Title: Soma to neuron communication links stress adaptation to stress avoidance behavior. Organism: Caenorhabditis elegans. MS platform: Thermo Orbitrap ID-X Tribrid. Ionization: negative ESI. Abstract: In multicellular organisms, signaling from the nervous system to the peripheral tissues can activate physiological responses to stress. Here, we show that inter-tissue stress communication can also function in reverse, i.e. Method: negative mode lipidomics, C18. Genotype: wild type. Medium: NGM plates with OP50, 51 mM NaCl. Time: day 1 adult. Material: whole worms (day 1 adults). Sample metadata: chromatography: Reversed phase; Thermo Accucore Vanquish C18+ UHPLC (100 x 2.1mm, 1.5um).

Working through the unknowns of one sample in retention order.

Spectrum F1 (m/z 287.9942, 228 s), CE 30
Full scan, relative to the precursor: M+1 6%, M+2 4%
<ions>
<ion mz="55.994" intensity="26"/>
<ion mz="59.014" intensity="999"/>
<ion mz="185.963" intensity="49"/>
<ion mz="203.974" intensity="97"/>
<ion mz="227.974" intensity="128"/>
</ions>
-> Mass differences fit C2H4O2 to 227.974. Ranked ion formulas (unconfirmed): C6H11NO8PS- (92% of fragment height). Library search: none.

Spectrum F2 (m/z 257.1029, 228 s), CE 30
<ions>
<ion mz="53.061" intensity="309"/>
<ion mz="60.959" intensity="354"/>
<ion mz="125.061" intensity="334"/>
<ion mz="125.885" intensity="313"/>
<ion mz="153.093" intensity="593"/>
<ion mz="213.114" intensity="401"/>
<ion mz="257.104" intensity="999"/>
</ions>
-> Best ion formula, uncertain: C12H17O6-. The spectrum may be mixed.

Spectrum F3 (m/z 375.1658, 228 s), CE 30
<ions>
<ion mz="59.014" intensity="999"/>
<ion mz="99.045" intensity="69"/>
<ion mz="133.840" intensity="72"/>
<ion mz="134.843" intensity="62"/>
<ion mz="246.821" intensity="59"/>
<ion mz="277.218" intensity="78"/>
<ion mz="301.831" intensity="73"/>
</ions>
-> Best ion formula, uncertain: C17H27O9-. The spectrum may be mixed.
Fragment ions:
59.014 C2H3O2-
99.045 C5H7O2-

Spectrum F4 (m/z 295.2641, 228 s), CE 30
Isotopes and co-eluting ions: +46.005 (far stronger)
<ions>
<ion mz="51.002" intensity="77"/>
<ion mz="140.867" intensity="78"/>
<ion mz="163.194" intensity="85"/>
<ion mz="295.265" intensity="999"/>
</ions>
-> Best ion formula, uncertain: C19H35O2-. This scan alone may not settle the call.

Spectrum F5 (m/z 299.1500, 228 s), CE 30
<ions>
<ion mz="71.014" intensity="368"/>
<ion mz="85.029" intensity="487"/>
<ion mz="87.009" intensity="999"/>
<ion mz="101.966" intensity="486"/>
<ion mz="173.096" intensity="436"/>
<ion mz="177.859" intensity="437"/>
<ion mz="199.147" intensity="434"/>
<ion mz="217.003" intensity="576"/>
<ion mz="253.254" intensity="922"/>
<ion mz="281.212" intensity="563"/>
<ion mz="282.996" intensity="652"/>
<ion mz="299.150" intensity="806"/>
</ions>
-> Best ion formula, uncertain: C15H23O6-. This ion alone may not settle the call. The spectrum may be mixed.

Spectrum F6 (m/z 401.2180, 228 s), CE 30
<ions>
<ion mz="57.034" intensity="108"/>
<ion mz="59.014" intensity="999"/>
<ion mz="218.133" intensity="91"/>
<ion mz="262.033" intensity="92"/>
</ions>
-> Best ion formula, uncertain: C20H33O8-. The spectrum may be mixed.
Fragment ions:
57.034 C3H5O-
59.014 C2H3O2-

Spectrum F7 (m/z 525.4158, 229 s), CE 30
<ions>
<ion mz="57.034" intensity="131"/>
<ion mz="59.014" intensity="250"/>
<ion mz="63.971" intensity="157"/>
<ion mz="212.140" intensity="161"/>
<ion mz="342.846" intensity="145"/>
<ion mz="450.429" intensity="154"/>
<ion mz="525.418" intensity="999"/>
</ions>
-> Best ion formula, uncertain: C31H57O6-. This scan alone may not settle the call. The spectrum may be mixed.

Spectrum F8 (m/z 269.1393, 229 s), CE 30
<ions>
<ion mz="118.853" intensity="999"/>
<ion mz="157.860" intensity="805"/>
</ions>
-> Best ion formula, uncertain: C14H21O5-. This scan alone may not settle the call. The spectrum may be mixed.

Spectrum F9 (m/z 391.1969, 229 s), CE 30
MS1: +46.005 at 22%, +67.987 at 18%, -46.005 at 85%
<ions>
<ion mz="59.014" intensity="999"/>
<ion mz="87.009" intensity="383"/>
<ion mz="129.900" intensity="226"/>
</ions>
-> Best ion formula, uncertain: C18H31O9-.
Fragment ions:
59.014 C2H3O2-
87.009 C3H3O3-

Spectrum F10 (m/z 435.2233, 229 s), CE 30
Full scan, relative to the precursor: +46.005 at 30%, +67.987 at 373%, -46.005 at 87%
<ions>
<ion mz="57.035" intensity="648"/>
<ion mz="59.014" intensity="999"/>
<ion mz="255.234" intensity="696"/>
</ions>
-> Best ion formula, uncertain: C20H35O10-. This scan alone may not settle the call.
Fragment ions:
57.035 C3H5O-
59.014 C2H3O2-

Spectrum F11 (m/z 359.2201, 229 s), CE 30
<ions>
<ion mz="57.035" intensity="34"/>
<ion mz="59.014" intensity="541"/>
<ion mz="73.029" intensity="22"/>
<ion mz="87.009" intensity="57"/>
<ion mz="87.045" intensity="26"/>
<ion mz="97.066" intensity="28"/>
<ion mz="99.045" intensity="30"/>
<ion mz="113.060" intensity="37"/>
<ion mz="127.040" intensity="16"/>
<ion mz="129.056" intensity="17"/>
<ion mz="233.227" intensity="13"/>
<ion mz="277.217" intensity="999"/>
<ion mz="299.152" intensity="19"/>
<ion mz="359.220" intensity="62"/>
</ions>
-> Best ion formula, uncertain: C20H32NaO4-. This ion alone may not settle the call. The spectrum may be mixed.
Fragment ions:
59.014 C2H3O2-
87.009 C3H3O3-
277.217 C18H29O2- (loss of C2H3NaO2)
359.220 C20H32NaO4- (precursor)

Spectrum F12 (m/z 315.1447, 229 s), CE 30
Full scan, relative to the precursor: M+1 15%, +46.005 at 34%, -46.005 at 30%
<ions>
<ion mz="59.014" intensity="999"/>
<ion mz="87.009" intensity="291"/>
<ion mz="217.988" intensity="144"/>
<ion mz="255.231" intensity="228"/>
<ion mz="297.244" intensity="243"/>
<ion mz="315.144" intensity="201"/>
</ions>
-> Best ion formula, uncertain: C15H23O7-.
Fragment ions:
59.014 C2H3O2-
87.009 C3H3O3-
315.144 C15H23O7- (precursor)

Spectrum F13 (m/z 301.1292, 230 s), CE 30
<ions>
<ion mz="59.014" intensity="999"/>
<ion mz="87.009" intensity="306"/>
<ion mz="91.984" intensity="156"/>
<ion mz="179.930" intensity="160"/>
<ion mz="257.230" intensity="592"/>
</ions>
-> Best ion formula, uncertain: C14H21O7-. The spectrum may be mixed.
Fragment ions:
59.014 C2H3O2-
87.009 C3H3O3-

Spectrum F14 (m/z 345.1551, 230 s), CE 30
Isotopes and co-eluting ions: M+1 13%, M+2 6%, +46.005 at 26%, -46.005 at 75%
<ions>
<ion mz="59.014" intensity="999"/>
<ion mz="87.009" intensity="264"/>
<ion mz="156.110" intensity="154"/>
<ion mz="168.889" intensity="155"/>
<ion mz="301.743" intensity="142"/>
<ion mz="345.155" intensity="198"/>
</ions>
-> Best ion formula, uncertain: C16H25O8-.
Fragment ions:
59.014 C2H3O2-
87.009 C3H3O3-
345.155 C16H25O8- (precursor)

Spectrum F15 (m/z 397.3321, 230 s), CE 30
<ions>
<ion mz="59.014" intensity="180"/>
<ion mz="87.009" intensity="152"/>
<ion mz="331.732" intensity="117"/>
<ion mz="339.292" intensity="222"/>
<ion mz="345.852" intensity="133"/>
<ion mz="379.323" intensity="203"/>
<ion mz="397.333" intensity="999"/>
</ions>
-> Likely formula C24H46O4 ([M-H]-, ion C24H45O4-). The spectrum may be mixed.
Fragment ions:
59.014 C2H3O2-
87.009 C3H3O3-
379.323 C24H43O3- (loss of H2O)
397.333 C24H45O4- (precursor)

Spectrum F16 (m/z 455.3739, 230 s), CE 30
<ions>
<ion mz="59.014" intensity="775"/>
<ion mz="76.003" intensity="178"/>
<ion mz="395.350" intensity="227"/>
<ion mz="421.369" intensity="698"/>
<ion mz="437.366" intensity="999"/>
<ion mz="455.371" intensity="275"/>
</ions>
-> Ion formula C27H51O5-; adduct and structure open. The spectrum may be mixed.

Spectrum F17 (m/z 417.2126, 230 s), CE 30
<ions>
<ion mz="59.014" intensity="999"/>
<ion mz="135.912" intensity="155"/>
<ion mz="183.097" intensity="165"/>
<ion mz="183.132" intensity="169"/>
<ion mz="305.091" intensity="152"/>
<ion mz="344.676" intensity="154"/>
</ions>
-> Ion formula C20H33O9-; adduct and structure open. This scan alone may not settle the call. The spectrum may be mixed.
Fragment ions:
59.014 C2H3O2-

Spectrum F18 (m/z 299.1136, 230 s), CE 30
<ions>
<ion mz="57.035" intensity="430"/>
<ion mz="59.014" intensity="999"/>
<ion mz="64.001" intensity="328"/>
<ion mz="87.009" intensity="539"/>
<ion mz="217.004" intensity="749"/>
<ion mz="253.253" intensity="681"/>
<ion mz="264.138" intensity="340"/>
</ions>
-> Best ion formula, uncertain: C14H19O7-. This scan alone may not settle the call. The spectrum may be mixed.

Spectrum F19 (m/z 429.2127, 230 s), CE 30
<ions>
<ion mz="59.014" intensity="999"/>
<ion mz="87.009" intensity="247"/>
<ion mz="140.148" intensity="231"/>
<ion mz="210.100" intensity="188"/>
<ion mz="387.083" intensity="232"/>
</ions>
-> Best ion formula, uncertain: C21H33O9-. The spectrum may be mixed.
Fragment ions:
59.014 C2H3O2-
87.009 C3H3O3-

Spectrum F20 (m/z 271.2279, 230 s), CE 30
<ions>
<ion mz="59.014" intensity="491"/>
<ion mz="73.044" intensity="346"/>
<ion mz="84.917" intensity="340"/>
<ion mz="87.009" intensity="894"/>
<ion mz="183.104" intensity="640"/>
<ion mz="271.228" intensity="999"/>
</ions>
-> Ion formula C16H31O3-; adduct and structure open. This scan alone may not settle the call. The spectrum may be mixed.
Fragment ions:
59.014 C2H3O2-
87.009 C3H3O3- (loss of C13H28)
271.228 C16H31O3- (precursor)

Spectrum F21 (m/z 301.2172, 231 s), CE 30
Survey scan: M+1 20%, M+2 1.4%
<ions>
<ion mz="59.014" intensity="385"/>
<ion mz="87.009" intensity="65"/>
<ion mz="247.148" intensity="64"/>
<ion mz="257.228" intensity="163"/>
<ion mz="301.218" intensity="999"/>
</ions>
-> Likely formula C20H30O2 ([M-H]-, ion C20H29O2-).
Fragment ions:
59.014 C2H3O2-
257.228 C19H29- (loss of CO2)
301.218 C20H29O2- (precursor)

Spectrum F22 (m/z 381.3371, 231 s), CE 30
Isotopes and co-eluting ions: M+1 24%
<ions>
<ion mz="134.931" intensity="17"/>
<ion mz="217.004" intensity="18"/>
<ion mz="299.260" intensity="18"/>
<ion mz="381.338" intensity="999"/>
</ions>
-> Best ion formula, uncertain: C24H45O3-.

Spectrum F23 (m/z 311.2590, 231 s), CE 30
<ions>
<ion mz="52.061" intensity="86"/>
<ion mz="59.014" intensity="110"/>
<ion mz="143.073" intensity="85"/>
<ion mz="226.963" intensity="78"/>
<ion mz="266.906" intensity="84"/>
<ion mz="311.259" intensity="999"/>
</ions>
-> Best ion formula, uncertain: C19H35O3-. The spectrum may be mixed.

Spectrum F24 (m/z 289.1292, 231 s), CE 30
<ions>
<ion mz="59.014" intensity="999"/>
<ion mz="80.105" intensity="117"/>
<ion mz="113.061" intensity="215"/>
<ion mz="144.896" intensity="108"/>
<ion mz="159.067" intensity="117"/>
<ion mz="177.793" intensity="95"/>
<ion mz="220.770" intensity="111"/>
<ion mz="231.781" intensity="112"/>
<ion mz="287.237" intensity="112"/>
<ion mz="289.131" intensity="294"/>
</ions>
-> Ion formula C13H21O7-; adduct and structure open. This scan alone may not settle the call. The spectrum may be mixed.
Fragment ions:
59.014 C2H3O2-
113.061 C6H9O2- (loss of C7H12O5)
159.067 C7H11O4- (loss of C6H10O3)
289.131 C13H21O7- (precursor)

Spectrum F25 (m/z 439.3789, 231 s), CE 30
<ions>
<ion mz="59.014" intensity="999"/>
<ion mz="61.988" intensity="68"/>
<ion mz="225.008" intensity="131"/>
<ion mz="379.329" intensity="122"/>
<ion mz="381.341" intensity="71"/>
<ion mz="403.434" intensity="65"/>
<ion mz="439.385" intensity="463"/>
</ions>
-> Best ion formula, uncertain: C27H51O4-. The spectrum may be mixed.
Fragment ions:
59.014 C2H3O2-

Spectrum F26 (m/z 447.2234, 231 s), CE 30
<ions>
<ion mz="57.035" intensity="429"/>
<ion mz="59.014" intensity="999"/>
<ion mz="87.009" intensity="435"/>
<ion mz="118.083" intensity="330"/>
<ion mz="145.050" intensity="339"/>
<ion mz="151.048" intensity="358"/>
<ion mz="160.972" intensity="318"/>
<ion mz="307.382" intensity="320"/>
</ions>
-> Best ion formula, uncertain: C21H35O10-. The spectrum may be mixed.
Fragment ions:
57.035 C3H5O-
59.014 C2H3O2-
87.009 C3H3O3-
145.050 C6H9O4-

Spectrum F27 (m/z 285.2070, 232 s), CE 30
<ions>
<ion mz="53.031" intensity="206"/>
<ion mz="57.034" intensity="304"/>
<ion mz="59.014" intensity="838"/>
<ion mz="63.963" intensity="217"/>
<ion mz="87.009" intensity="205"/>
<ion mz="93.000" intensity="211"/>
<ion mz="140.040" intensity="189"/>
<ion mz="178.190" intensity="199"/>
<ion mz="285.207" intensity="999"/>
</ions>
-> Best ion formula, uncertain: C16H29O4-. The spectrum may be mixed.
Fragment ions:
57.034 C3H5O-
59.014 C2H3O2-
87.009 C3H3O3- (loss of C13H26O)
285.207 C16H29O4- (precursor)

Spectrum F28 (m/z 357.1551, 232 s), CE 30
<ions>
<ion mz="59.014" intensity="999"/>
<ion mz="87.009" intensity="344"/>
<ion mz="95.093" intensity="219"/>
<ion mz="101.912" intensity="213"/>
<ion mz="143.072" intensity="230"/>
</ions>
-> Best ion formula, uncertain: C17H25O8-. The spectrum may be mixed.
Fragment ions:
59.014 C2H3O2-
87.009 C3H3O3-
143.072 C7H11O3-

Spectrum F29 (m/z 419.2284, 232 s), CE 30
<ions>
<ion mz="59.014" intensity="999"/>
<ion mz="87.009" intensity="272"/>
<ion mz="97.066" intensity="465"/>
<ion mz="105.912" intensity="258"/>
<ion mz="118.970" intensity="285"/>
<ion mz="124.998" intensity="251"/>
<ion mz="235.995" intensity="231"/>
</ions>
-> Best ion formula, uncertain: C20H35O9-. The spectrum may be mixed.
Fragment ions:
59.014 C2H3O2-
87.009 C3H3O3-
97.066 C6H9O-
